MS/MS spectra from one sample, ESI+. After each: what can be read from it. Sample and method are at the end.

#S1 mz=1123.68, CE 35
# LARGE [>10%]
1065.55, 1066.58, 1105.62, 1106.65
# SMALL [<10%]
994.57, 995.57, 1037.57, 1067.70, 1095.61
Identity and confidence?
Tentative composition C60H92N8NaO11+. This spectrum alone may not be enough to confirm it. Retention 15.2 min.

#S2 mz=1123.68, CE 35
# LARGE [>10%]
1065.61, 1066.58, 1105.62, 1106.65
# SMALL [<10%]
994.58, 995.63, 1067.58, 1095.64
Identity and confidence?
Tentative composition C60H92N8NaO11+. This spectrum alone may not be enough to confirm it. (p = 0.51). Retention 15.0 min.
Structure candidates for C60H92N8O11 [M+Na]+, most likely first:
- Aureobasidin A, CCC(C)C1NC(=O)C2CCCN2C(=O)C(Cc2ccccc2)N(C)C(=O)C(Cc2ccccc2)NC(=O)C(C(C)C)N(C)C(=O)C(C(C)CC)OC(=O)C(C(C)(C)O)N(C)C(=O)C(CC(C)C)NC(=O)C(C(C)C)N(C)C1=O: 0.30
- not listed: 0.70

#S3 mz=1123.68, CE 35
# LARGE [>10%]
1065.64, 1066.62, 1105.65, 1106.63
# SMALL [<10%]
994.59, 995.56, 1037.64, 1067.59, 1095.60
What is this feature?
Tentative composition C60H92N8NaO11+. This spectrum alone may not be enough to confirm it. Retention 14.9 min.

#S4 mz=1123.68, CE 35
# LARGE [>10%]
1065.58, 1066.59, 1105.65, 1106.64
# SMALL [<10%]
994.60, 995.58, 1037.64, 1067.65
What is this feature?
Tentative composition C60H92N8NaO11+. This spectrum alone may not be enough to confirm it. Retention 15.1 min.

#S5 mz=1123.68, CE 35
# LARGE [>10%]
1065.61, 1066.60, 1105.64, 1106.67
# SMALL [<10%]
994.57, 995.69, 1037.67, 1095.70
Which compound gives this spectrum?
Tentative composition C60H92N8NaO11+. This spectrum alone may not be enough to confirm it. (p = 0.53). Retention 14.9 min.
Structure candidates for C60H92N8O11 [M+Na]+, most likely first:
- Aureobasidin A, CCC(C)C1NC(=O)C2CCCN2C(=O)C(Cc2ccccc2)N(C)C(=O)C(Cc2ccccc2)NC(=O)C(C(C)C)N(C)C(=O)C(C(C)CC)OC(=O)C(C(C)(C)O)N(C)C(=O)C(CC(C)C)NC(=O)C(C(C)C)N(C)C1=O: 0.30
- not listed: 0.70

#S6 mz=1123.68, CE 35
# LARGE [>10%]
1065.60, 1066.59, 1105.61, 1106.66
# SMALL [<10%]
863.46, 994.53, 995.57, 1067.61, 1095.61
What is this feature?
Tentative composition C60H92N8NaO11+. This spectrum alone may not be enough to confirm it. (p = 0.58). Retention 15.3 min.
Structure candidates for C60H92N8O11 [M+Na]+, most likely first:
- Aureobasidin A, CCC(C)C1NC(=O)C2CCCN2C(=O)C(Cc2ccccc2)N(C)C(=O)C(Cc2ccccc2)NC(=O)C(C(C)C)N(C)C(=O)C(C(C)CC)OC(=O)C(C(C)(C)O)N(C)C(=O)C(CC(C)C)NC(=O)C(C(C)C)N(C)C1=O: 0.30
- not listed: 0.70

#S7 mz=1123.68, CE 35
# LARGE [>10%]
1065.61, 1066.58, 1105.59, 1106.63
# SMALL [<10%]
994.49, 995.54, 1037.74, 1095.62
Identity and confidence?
Tentative composition C60H92N8NaO11+. This spectrum alone may not be enough to confirm it. (p = 0.50). Retention 15.1 min.
Structure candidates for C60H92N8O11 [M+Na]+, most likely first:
- Aureobasidin A, CCC(C)C1NC(=O)C2CCCN2C(=O)C(Cc2ccccc2)N(C)C(=O)C(Cc2ccccc2)NC(=O)C(C(C)C)N(C)C(=O)C(C(C)CC)OC(=O)C(C(C)(C)O)N(C)C(=O)C(CC(C)C)NC(=O)C(C(C)C)N(C)C1=O: 0.30
- not listed: 0.70

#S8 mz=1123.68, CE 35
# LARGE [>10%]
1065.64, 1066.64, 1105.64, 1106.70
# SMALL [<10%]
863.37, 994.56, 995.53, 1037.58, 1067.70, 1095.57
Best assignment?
Tentative composition C60H92N8NaO11+. This spectrum alone may not be enough to confirm it. (p = 0.51). Retention 14.8 min.
Structure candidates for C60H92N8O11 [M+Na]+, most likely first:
- Aureobasidin A, CCC(C)C1NC(=O)C2CCCN2C(=O)C(Cc2ccccc2)N(C)C(=O)C(Cc2ccccc2)NC(=O)C(C(C)C)N(C)C(=O)C(C(C)CC)OC(=O)C(C(C)(C)O)N(C)C(=O)C(CC(C)C)NC(=O)C(C(C)C)N(C)C1=O: 0.30
- not listed: 0.70

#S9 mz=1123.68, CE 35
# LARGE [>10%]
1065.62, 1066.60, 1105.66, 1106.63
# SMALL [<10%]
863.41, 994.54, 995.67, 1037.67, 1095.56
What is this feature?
Tentative composition C60H92N8NaO11+. This spectrum alone may not be enough to confirm it. (p = 0.56). Retention 15.2 min.
Structure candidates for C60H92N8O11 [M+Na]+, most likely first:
- Aureobasidin A, CCC(C)C1NC(=O)C2CCCN2C(=O)C(Cc2ccccc2)N(C)C(=O)C(Cc2ccccc2)NC(=O)C(C(C)C)N(C)C(=O)C(C(C)CC)OC(=O)C(C(C)(C)O)N(C)C(=O)C(CC(C)C)NC(=O)C(C(C)C)N(C)C1=O: 0.30
- not listed: 0.70

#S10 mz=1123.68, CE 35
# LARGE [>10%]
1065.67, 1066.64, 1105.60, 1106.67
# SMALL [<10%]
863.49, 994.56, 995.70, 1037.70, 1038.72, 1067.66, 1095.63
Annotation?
Tentative composition C60H92N8NaO11+. This spectrum alone may not be enough to confirm it. (p = 0.50). Retention 15.0 min.
Structure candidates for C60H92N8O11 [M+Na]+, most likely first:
- Aureobasidin A, CCC(C)C1NC(=O)C2CCCN2C(=O)C(Cc2ccccc2)N(C)C(=O)C(Cc2ccccc2)NC(=O)C(C(C)C)N(C)C(=O)C(C(C)CC)OC(=O)C(C(C)(C)O)N(C)C(=O)C(CC(C)C)NC(=O)C(C(C)C)N(C)C1=O: 0.30
- not listed: 0.70

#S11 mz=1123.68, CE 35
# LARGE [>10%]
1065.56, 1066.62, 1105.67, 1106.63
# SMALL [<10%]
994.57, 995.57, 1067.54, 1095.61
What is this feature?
Tentative composition C60H92N8NaO11+. This spectrum alone may not be enough to confirm it. Retention 15.0 min.

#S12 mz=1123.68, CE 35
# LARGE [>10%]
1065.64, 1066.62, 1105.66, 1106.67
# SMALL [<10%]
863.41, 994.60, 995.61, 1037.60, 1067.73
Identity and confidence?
Tentative composition C60H92N8NaO11+. This spectrum alone may not be enough to confirm it. Retention 14.9 min.

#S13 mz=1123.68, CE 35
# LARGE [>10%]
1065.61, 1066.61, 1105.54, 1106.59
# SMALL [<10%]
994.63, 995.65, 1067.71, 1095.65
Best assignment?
Tentative composition C60H92N8NaO11+. This spectrum alone may not be enough to confirm it. (p = 0.56). Retention 15.2 min.
Structure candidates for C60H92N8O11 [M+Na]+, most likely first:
- Aureobasidin A, CCC(C)C1NC(=O)C2CCCN2C(=O)C(Cc2ccccc2)N(C)C(=O)C(Cc2ccccc2)NC(=O)C(C(C)C)N(C)C(=O)C(C(C)CC)OC(=O)C(C(C)(C)O)N(C)C(=O)C(CC(C)C)NC(=O)C(C(C)C)N(C)C1=O: 0.30
- not listed: 0.70

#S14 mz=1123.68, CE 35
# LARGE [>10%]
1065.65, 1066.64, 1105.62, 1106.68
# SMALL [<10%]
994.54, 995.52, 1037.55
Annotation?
Tentative composition C60H92N8NaO11+. This spectrum alone may not be enough to confirm it. Retention 15.0 min.

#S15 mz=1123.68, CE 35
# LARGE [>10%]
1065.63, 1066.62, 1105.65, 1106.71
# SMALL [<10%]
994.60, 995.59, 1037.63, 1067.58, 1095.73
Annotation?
Tentative composition C60H92N8NaO11+. This spectrum alone may not be enough to confirm it. (p = 0.56). Retention 15.2 min.
Structure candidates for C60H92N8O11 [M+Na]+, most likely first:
- Aureobasidin A, CCC(C)C1NC(=O)C2CCCN2C(=O)C(Cc2ccccc2)N(C)C(=O)C(Cc2ccccc2)NC(=O)C(C(C)C)N(C)C(=O)C(C(C)CC)OC(=O)C(C(C)(C)O)N(C)C(=O)C(CC(C)C)NC(=O)C(C(C)C)N(C)C1=O: 0.30
- not listed: 0.70

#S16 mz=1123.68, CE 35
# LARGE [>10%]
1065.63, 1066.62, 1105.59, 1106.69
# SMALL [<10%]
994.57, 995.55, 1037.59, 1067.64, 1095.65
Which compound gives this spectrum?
Tentative composition C60H92N8NaO11+. This spectrum alone may not be enough to confirm it. (p = 0.68). Retention 15.1 min.
Structure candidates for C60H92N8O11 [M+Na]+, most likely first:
- Aureobasidin A, CCC(C)C1NC(=O)C2CCCN2C(=O)C(Cc2ccccc2)N(C)C(=O)C(Cc2ccccc2)NC(=O)C(C(C)C)N(C)C(=O)C(C(C)CC)OC(=O)C(C(C)(C)O)N(C)C(=O)C(CC(C)C)NC(=O)C(C(C)C)N(C)C1=O: 0.46
- not listed: 0.54

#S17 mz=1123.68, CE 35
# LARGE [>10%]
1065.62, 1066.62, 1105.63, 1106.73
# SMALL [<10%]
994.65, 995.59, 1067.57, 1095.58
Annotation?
Tentative composition C60H92N8NaO11+. This spectrum alone may not be enough to confirm it. (p = 0.68). Retention 15.2 min.
Structure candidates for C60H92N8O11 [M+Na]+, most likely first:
- Aureobasidin A, CCC(C)C1NC(=O)C2CCCN2C(=O)C(Cc2ccccc2)N(C)C(=O)C(Cc2ccccc2)NC(=O)C(C(C)C)N(C)C(=O)C(C(C)CC)OC(=O)C(C(C)(C)O)N(C)C(=O)C(CC(C)C)NC(=O)C(C(C)C)N(C)C1=O: 0.46
- not listed: 0.54

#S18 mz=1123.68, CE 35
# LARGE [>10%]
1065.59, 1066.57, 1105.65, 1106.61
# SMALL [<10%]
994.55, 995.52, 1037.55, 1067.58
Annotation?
Tentative composition C60H92N8NaO11+. This spectrum alone may not be enough to confirm it. (p = 0.50). Retention 14.9 min.
Structure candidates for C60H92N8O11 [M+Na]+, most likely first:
- Aureobasidin A, CCC(C)C1NC(=O)C2CCCN2C(=O)C(Cc2ccccc2)N(C)C(=O)C(Cc2ccccc2)NC(=O)C(C(C)C)N(C)C(=O)C(C(C)CC)OC(=O)C(C(C)(C)O)N(C)C(=O)C(CC(C)C)NC(=O)C(C(C)C)N(C)C1=O: 0.30
- not listed: 0.70

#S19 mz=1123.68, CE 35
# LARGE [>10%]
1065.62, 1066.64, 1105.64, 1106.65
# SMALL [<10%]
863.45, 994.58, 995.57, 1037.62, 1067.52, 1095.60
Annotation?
Tentative composition C60H92N8NaO11+. This spectrum alone may not be enough to confirm it. (p = 0.69). Retention 14.9 min.
Structure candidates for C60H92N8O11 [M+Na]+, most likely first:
- Aureobasidin A, CCC(C)C1NC(=O)C2CCCN2C(=O)C(Cc2ccccc2)N(C)C(=O)C(Cc2ccccc2)NC(=O)C(C(C)C)N(C)C(=O)C(C(C)CC)OC(=O)C(C(C)(C)O)N(C)C(=O)C(CC(C)C)NC(=O)C(C(C)C)N(C)C1=O: 0.46
- not listed: 0.54

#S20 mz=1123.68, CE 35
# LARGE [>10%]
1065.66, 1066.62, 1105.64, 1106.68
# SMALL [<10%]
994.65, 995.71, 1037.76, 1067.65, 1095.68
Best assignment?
Tentative composition C60H92N8NaO11+. This spectrum alone may not be enough to confirm it. (p = 0.67). Retention 15.3 min.
Structure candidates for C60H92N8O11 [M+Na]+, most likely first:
- Aureobasidin A, CCC(C)C1NC(=O)C2CCCN2C(=O)C(Cc2ccccc2)N(C)C(=O)C(Cc2ccccc2)NC(=O)C(C(C)C)N(C)C(=O)C(C(C)CC)OC(=O)C(C(C)(C)O)N(C)C(=O)C(CC(C)C)NC(=O)C(C(C)C)N(C)C1=O: 0.46
- not listed: 0.54

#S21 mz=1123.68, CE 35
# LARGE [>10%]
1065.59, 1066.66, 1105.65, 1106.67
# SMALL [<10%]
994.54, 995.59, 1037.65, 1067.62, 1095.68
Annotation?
Tentative composition C60H92N8NaO11+. This spectrum alone may not be enough to confirm it. (p = 0.51). Retention 15.3 min.
Structure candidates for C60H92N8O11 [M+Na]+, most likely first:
- Aureobasidin A, CCC(C)C1NC(=O)C2CCCN2C(=O)C(Cc2ccccc2)N(C)C(=O)C(Cc2ccccc2)NC(=O)C(C(C)C)N(C)C(=O)C(C(C)CC)OC(=O)C(C(C)(C)O)N(C)C(=O)C(CC(C)C)NC(=O)C(C(C)C)N(C)C1=O: 0.30
- not listed: 0.70

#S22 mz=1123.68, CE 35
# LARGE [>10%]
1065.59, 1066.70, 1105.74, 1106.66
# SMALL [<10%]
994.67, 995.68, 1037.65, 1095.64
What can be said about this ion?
Tentative composition C60H92N8NaO11+. This spectrum alone may not be enough to confirm it. Retention 14.8 min.

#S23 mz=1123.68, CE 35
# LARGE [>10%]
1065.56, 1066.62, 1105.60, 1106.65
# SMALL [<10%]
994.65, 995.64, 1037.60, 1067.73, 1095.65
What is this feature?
Tentative composition C60H92N8NaO11+. This spectrum alone may not be enough to confirm it. Retention 15.0 min.

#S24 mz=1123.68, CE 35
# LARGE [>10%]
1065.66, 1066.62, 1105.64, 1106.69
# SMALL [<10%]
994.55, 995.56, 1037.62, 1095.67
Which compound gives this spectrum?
Tentative composition C60H92N8NaO11+. This spectrum alone may not be enough to confirm it. (p = 0.69). Retention 15.4 min.
Structure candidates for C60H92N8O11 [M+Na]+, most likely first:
- Aureobasidin A, CCC(C)C1NC(=O)C2CCCN2C(=O)C(Cc2ccccc2)N(C)C(=O)C(Cc2ccccc2)NC(=O)C(C(C)C)N(C)C(=O)C(C(C)CC)OC(=O)C(C(C)(C)O)N(C)C(=O)C(CC(C)C)NC(=O)C(C(C)C)N(C)C1=O: 0.46
- not listed: 0.54

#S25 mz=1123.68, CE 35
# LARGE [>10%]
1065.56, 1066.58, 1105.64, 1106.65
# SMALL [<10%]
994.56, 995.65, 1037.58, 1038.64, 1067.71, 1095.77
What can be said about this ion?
Tentative composition C60H92N8NaO11+. This spectrum alone may not be enough to confirm it. Retention 15.1 min.

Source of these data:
MS platform: LTQ-FT (Thermo Fisher Scientific)
Run details: blank injection
Data set: Arabidopsis thaliana leaf metabolite analysis
Repository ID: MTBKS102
